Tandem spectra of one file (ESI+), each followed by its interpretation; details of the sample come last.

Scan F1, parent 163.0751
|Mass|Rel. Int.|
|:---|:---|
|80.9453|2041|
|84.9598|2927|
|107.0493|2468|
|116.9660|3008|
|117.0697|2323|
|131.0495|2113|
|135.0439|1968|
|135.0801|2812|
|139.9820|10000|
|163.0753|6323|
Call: Ion formula C10H11O2+; adduct and structure open. Eluted at 0.6 min.

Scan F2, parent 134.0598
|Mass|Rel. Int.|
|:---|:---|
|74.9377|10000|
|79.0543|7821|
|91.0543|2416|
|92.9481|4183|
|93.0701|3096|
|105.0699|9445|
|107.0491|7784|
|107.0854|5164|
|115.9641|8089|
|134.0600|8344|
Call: C8H8NO+; most likely C8H7NO as [M+H]+. No structure assigned. Eluted at 0.7 min.

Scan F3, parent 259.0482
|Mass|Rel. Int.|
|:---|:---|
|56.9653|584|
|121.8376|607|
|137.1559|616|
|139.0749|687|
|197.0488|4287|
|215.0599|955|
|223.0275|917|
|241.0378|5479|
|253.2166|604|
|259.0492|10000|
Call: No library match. No confident formula. Losses from the precursor: H2O to 241.0378, 2 H2O to 223.0275, CO2 to 215.0599. Eluted at 0.7 min.

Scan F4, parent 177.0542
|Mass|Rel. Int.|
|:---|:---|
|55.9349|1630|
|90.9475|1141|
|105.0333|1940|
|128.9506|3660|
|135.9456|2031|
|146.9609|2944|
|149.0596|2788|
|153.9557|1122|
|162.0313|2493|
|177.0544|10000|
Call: C10H9O3+; most likely C10H8O3 as [M+H]+. No structure assigned. Eluted at 0.8 min.

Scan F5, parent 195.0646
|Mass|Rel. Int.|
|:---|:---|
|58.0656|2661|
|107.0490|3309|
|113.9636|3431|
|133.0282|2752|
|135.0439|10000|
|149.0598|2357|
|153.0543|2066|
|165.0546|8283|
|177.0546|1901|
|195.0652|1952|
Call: C10H11O4+; most likely C10H10O4 as [M+H]+. No structure assigned. Eluted at 0.8 min.
Peaks: 107.0490 C7H7O+ (C3H4O3 lost) | 133.0282 C8H5O2+ (C2H6O2 lost) | 135.0439 C8H7O2+ (C2H4O2 lost) | 149.0598 C9H9O2+ (CH2O2 lost) | 153.0543 C8H9O3+ (C2H2O lost) | 165.0546 C9H9O3+ (CH2O lost) | 177.0546 C10H9O3+ (H2O lost) | 195.0652 C10H11O4+ precursor

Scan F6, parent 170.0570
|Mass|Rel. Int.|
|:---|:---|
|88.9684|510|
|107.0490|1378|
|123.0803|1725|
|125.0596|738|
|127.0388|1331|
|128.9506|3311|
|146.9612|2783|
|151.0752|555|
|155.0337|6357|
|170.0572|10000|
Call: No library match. No confident formula. Small ions: 155.0337 C7H7O4+, 127.0388 C6H7O3+, 125.0596 C7H9O2+, 107.0490 C7H7O+. Eluted at 0.9 min.

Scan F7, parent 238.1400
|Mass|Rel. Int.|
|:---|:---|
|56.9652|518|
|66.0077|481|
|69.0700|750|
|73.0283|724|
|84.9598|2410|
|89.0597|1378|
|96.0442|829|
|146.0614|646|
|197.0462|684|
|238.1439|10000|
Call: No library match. No confident formula. Small ions: 89.0597 C4H9O2+, 73.0283 C3H5O2+, 69.0700 C5H9+. Eluted at 0.9 min.

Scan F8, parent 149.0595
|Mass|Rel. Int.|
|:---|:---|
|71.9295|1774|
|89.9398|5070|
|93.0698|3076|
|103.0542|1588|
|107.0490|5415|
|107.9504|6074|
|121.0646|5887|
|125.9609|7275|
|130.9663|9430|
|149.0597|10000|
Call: Best ion formula, uncertain: C9H9O2+. Eluted at 1.0 min.

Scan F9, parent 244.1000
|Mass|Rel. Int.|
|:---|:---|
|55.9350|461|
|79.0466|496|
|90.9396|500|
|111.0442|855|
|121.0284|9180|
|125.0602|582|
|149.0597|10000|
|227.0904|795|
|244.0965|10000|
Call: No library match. Candidate ion formulas, none certain: C11H18NO3S+ (66% of fragment height). Small ions: 111.0442 C6H7O2+. Eluted at 1.0 min.

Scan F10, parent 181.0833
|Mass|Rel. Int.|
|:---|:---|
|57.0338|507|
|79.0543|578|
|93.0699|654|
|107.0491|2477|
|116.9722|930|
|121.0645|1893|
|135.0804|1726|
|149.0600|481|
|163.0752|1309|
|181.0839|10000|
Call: Best ion formula, uncertain: C8H14NaO3+. Eluted at 1.0 min.
Peaks: 57.0338 C3H5O+ | 79.0543 C6H7+ | 93.0699 C7H9+ (CH5NaO3 lost) | 107.0491 C7H7O+ (CH7NaO2 lost) | 121.0645 C8H9O+ (H5NaO2 lost) | 181.0839 C8H14NaO3+ precursor

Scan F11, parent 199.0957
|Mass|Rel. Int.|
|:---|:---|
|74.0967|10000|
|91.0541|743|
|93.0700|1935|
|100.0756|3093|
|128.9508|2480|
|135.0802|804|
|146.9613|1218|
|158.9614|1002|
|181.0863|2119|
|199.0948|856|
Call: Best ion formula, uncertain: C10H15O4+. This scan alone may not settle the call. Some main peaks are unassigned, so the spectrum may be mixed. Eluted at 1.1 min.

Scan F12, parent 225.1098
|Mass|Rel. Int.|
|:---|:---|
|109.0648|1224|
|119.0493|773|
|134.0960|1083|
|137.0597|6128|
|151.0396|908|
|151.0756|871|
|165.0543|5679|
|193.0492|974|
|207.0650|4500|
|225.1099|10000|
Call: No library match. No confident formula. Small ions: 151.0756 C9H11O2+, 134.0960 C9H12N+. Eluted at 1.2 min.

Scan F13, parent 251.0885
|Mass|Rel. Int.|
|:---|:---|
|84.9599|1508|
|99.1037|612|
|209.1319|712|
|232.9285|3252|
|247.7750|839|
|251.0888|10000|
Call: Best ion formula, uncertain: C11H16NaO5+. This ion alone may not settle the call. Eluted at 1.2 min.

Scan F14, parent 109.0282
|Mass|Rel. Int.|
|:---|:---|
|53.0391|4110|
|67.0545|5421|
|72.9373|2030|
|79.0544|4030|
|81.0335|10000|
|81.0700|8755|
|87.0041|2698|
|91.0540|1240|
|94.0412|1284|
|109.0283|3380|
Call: Tentatively 5-Hydroxymethyl-2-furancarboxaldehyde, O=Cc1ccc(CO)o1 or a related isomer (C6H6O3, [M+H-H2O]+). Eluted at 1.3 min.

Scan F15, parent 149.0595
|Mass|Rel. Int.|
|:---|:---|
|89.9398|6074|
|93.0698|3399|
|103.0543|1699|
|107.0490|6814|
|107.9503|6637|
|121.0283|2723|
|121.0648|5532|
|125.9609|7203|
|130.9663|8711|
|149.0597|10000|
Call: Best ion formula, uncertain: C9H9O2+. Eluted at 1.5 min.

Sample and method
MS platform: Q Exactive
Preparation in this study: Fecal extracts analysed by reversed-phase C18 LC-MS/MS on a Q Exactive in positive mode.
Run type: medium control
Title: ONR Primary - Rat - fecal
Keywords: ONR, Stool, metabolomics, sleep, GNPS
